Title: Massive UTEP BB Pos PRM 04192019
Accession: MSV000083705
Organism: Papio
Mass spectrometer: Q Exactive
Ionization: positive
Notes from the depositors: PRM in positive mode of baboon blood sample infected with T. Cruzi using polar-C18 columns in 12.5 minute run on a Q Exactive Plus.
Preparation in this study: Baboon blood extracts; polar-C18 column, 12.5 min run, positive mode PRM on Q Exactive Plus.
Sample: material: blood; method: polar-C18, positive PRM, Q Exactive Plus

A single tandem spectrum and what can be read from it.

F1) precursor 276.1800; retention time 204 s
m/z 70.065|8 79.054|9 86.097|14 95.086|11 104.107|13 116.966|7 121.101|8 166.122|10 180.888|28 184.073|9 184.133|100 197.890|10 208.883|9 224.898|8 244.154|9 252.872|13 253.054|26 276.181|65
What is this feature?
C13H26NO5+; most likely C13H25NO5 as [M+H]+. No structure assigned. This scan alone may not settle the call.
Peak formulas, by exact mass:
  70.065 C4H8N+
  79.054 C6H7+ (C7H19NO5 lost)
  86.097 C5H12N+ (C8H14O5 lost)
  95.086 C7H11+ (C6H15NO5 lost)
  104.107 C5H14NO+ (C8H12O4 lost)
  121.101 C9H13+ (C4H13NO5 lost)
  166.122 C10H16NO+ (C3H10O4 lost)
  184.133 C10H18NO2+ (C3H8O3 lost)
  244.154 C12H22NO4+ (CH4O lost)
  276.181 precursor
